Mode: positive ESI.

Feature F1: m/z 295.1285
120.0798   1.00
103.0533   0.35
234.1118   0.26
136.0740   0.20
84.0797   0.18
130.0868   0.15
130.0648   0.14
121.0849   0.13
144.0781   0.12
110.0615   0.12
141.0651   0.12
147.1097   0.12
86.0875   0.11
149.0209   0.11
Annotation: Ion C14H19N2O5+, likely [M+H]+ of C14H18N2O5; structure open. Class: Carboxylic acids and derivatives. tR 45 s.
Chance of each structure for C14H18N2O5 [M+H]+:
  Glutamylphenylalanine, NC(CCC(=O)NC(Cc1ccccc1)C(=O)O)C(=O)O: 0.06
  Gaburedin A, O=C(O)CCCNC(=O)NC(Cc1ccccc1)C(=O)O: 0.05
  not listed: 0.89

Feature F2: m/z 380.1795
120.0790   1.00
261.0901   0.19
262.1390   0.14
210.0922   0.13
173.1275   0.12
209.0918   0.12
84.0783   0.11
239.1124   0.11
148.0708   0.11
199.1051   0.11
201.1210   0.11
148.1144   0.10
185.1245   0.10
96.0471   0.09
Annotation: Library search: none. No confident formula. Low-mass fragments fit 173.1275 C8H17N2O2+. tR 94 s.

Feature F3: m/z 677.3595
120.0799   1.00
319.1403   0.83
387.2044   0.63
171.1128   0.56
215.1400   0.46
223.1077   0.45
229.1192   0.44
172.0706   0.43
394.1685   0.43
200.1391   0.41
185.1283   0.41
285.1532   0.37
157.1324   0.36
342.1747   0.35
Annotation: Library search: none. No confident formula. Low-mass fragments fit 172.0706 C6H10N3O3+, 157.1324 C8H17N2O+, 120.0799 C8H10N+. Commonly read as 120.0799 (phenylalanine immonium), though other structures fit. tR 119 s.

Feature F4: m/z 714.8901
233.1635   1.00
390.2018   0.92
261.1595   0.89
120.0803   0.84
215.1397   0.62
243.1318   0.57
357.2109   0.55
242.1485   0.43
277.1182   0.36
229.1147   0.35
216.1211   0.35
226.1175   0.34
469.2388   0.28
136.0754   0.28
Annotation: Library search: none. No confident formula. Low-mass fragments fit 136.0754 C8H10NO+, 120.0803 C8H10N+. Commonly read as 136.0754 (tyrosine immonium), 120.0803 (phenylalanine immonium), though other structures fit. tR 123 s.

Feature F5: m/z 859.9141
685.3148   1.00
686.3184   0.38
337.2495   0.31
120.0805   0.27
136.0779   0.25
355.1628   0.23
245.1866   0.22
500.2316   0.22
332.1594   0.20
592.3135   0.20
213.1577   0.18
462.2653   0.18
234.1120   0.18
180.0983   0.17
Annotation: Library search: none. No confident formula. Low-mass fragments fit 120.0805 C8H10N+. Commonly read as 120.0805 (phenylalanine immonium), though other structures fit. tR 131 s.

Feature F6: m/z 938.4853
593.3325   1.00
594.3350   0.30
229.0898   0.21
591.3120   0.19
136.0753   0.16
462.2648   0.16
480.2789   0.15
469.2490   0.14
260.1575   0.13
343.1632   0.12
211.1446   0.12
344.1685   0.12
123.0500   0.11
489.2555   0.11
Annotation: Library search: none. No confident formula. Low-mass fragments fit 136.0753 C8H10NO+. Commonly read as 136.0753 (tyrosine immonium), though other structures fit. tR 133 s.

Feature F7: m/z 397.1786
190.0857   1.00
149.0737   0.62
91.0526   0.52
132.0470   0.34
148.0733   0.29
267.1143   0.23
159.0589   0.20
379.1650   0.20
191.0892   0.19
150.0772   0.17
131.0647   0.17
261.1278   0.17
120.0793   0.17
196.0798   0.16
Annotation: Fragment formulas: 190.0857 C11H12NO2+, 149.0737 C5H13N2OS+, 132.0470 C5H10NOS+. Ion C19H29N2O5S+, likely [M+H]+ of C19H28N2O5S; structure open. tR 137 s.
Chance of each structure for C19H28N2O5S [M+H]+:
  CC(C)(CO)C(O)C(=O)NCCC(=O)NCCSC(=O)Cc1ccccc1 (in silico): 0.11
  not listed: 0.89

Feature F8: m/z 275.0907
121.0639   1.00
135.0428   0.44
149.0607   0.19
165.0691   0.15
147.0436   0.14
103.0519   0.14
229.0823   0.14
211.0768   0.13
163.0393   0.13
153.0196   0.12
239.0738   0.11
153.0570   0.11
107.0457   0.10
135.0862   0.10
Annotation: Assigned ions: 165.0691 C13H9+, 135.0428 C8H7O2+, 121.0639 C8H9O+. Ion C15H15O5+, likely [M+H]+ of C15H14O5; structure open. tR 141 s.

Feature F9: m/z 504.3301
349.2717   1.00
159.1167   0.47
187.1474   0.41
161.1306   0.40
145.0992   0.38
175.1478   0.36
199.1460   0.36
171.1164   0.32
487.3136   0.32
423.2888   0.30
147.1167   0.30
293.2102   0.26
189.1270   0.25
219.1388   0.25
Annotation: Tentative composition C29H46NO6+. Another ion of the same compound would help confirm this. tR 156 s.

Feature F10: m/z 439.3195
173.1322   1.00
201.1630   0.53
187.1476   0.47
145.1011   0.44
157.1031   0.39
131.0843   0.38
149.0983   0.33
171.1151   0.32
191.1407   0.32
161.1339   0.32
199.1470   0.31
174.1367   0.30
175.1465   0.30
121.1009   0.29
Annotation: Ion formula C29H43O3+; adduct and structure open. tR 162 s.

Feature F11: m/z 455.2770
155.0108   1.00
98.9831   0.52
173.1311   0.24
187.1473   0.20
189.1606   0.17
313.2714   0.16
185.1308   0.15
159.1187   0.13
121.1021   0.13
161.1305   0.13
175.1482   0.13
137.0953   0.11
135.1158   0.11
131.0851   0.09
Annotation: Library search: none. No confident formula. Low-mass fragments fit 137.0953 C9H13O+, 135.1158 C10H15+, 131.0851 C10H11+. tR 209 s.

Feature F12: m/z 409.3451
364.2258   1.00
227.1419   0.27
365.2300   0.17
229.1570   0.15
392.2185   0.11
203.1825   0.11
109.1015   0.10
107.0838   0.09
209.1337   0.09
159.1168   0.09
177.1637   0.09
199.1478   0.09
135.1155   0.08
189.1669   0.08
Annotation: Tentative composition C29H45O+. Another ion of the same compound would help confirm this. Some main peaks are unassigned, so the spectrum may be mixed. tR 211 s.

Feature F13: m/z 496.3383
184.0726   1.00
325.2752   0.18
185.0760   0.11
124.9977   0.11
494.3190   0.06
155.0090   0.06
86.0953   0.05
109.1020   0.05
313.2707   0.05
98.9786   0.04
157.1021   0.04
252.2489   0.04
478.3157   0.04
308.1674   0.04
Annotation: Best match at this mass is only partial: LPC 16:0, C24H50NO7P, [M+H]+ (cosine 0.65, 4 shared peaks). No confident formula. tR 211 s.

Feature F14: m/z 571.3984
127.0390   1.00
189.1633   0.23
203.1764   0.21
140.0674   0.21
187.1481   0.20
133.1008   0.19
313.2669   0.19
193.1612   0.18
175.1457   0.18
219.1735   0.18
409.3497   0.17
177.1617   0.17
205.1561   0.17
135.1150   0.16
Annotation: Main product ions: 189.1633 C14H21+, 187.1481 C14H19+, 127.0390 C6H7O3+. Tentative composition C35H55O6+. Some main peaks are unassigned, so the spectrum may be mixed. tR 269 s.

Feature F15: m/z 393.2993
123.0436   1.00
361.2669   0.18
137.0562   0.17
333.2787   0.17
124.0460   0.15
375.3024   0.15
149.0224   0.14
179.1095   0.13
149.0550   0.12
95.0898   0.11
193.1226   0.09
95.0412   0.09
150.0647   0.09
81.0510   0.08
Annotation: Ion C24H41O4+, likely [M+H]+ of C24H40O4; structure open. tR 330 s.

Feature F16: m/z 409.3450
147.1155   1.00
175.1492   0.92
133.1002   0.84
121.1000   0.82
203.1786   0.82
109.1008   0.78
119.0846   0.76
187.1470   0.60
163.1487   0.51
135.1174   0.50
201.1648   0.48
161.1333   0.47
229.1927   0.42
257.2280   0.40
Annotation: Tentative composition C29H45O+. A better scan would help confirm this. tR 363 s.

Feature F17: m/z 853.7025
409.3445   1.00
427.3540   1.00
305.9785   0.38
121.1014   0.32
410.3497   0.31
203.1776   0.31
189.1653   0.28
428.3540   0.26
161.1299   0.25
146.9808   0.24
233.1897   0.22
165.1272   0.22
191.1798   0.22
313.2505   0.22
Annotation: Tentative composition C58H93O4+. A better scan would help confirm this. tR 364 s.

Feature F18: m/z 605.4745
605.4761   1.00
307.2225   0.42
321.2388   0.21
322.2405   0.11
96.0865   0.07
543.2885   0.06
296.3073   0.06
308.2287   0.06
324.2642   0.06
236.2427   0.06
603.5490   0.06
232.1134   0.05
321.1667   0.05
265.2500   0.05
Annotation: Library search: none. No confident formula. tR 405 s.

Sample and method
Organism: Mus musculus
MS platform: impact
Genotype: ApoE knockout
Material: feces
Title: ApoE-Knockout Mice Hypoxia Antibiotics
Accession: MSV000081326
